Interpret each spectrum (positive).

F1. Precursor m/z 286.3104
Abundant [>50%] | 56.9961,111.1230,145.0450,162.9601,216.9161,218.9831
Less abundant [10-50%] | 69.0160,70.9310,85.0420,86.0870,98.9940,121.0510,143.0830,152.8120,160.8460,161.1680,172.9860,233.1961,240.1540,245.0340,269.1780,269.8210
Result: Best ion formula, uncertain: C18H40NO+. Much of the strong signal is not assigned to this ion. Elutes at 1.3 min.

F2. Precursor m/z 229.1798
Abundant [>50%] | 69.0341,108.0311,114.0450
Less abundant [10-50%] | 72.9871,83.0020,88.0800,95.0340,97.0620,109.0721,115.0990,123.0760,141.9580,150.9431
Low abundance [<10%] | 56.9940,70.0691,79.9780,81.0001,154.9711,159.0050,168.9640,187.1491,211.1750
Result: Best ion formula, uncertain: C13H25O3+. Elutes at 1.3 min.

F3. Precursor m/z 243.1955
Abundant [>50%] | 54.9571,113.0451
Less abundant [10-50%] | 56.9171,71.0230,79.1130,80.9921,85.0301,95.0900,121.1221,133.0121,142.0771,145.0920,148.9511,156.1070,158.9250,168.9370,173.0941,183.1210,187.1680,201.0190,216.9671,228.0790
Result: Best ion formula, uncertain: C14H27O3+. This ion alone may not settle the call. Much of the strong signal is not assigned to this ion. Elutes at 1.3 min.

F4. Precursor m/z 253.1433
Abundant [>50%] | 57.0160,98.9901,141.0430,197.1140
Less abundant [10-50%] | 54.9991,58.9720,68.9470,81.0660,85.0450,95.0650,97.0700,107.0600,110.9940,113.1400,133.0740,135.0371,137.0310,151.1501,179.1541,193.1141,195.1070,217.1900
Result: No confident match or formula. Elutes at 1.3 min.

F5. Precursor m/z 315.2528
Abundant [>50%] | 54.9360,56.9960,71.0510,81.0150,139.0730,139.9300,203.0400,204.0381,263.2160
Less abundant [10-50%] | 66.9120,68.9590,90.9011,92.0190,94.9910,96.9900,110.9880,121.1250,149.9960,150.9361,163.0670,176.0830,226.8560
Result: Best ion formula, uncertain: C18H35O4+. This scan alone may not settle the call. Much of the strong signal is not assigned to this ion. Elutes at 1.3 min.

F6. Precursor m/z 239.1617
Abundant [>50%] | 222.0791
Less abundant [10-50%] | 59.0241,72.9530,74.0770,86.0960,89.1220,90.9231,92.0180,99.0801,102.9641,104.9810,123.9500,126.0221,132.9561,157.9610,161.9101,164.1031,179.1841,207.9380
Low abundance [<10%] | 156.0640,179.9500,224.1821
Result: No annotation. Elutes at 1.3 min.

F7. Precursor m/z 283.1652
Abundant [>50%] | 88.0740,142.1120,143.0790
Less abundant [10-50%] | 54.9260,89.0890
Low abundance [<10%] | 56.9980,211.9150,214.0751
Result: Best ion formula, uncertain: C14H23N2O4+. This scan alone may not settle the call. Much of the strong signal is not assigned to this ion. Elutes at 1.3 min.

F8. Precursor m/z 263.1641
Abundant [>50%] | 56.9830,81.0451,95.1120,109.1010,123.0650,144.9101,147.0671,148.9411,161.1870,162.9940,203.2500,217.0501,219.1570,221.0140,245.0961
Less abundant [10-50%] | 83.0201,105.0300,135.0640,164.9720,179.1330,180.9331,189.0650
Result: Unknown. Elutes at 1.3 min.

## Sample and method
Organism: Homo sapiens
Instrument: Orbitrap Eclipse
Preparation in this study: NIST SRM 1950 plasma lipid extract, capillary nanoLC, nanoelectrospray, Orbitrap Eclipse; data-dependent MS/MS acquired in Orbitrap or linear ion trap.
Method: MS/MS in quadrupole linear ion trap
Material: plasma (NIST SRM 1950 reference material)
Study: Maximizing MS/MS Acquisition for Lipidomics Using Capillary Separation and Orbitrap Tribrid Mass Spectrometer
